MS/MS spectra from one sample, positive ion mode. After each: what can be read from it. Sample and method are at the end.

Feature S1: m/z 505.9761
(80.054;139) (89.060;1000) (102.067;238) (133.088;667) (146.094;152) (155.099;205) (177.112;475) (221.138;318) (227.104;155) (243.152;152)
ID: Fragments with one fitting formula: 89.060 C4H9O2+. Elutes at 226 s.

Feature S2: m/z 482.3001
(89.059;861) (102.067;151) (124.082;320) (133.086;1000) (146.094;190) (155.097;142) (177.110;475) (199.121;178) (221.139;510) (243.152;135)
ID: Fragments with one fitting formula: 89.059 C4H9O2+. Elutes at 223 s.

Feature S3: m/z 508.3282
(80.055;235) (87.043;248) (89.059;896) (133.086;1000) (166.091;262) (177.112;889) (188.103;334) (199.129;379) (221.135;498) (265.165;280)(C12H25O6+)
ID: Best ion formula, uncertain: C28H46NO7+. A better scan would help confirm this. Elutes at 225 s.

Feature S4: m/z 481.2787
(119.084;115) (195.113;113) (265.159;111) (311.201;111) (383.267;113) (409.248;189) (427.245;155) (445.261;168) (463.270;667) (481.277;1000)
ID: Best ion formula, uncertain: C26H41O8+. This ion alone may not settle the call. Elutes at 228 s.

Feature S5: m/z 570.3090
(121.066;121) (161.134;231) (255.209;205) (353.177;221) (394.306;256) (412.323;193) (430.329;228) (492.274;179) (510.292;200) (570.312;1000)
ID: The ion is C29H48NO8S+. A better scan would help confirm this. Elutes at 223 s.

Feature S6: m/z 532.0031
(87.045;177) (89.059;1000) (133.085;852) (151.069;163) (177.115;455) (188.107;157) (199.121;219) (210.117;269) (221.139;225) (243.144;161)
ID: Fragments with one fitting formula: 89.059 C4H9O2+, 87.045 C4H7O2+. Elutes at 227 s.

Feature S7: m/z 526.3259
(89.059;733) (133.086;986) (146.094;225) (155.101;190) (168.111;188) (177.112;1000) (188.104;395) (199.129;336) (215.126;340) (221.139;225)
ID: Fragments with one fitting formula: 89.059 C4H9O2+. Elutes at 227 s.

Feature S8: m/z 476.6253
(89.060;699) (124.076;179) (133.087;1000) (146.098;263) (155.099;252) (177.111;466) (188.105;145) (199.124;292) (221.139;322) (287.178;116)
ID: Fragments with one fitting formula: 89.060 C4H9O2+. Elutes at 223 s.

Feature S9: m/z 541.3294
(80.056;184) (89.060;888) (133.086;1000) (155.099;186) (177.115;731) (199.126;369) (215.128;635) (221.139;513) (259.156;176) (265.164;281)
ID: Fragments with one fitting formula: 89.060 C4H9O2+. Elutes at 228 s.

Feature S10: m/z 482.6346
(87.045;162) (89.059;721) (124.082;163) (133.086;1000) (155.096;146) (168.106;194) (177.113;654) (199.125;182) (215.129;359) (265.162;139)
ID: Fragments with one fitting formula: 89.059 C4H9O2+, 87.045 C4H7O2+. Elutes at 224 s.

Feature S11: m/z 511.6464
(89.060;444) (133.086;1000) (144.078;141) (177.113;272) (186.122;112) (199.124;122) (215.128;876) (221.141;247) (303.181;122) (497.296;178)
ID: Fragments with one fitting formula: 89.060 C4H9O2+. Elutes at 225 s.

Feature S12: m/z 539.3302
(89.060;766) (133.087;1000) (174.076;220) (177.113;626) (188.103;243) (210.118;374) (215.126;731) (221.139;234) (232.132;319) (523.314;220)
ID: Fragments with one fitting formula: 89.060 C4H9O2+. Elutes at 227 s.

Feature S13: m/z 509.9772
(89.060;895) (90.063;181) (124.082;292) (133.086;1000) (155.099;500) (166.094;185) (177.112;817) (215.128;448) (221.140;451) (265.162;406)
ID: Fragments with one fitting formula: 89.060 C4H9O2+. Elutes at 226 s.

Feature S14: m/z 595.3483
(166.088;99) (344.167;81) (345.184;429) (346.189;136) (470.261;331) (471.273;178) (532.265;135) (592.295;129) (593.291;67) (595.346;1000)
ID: Best ion formula, uncertain: C33H47N4O6+. Elutes at 222 s.

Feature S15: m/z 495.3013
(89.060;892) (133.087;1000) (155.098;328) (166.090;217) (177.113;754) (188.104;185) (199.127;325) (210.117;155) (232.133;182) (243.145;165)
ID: Fragments with one fitting formula: 89.060 C4H9O2+. Elutes at 223 s.

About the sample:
Source: Homo sapiens
MS platform: maXis impact HD
This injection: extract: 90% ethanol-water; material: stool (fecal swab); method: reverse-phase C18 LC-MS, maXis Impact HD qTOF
Title: American Gut Phase 1 - Metabolomics
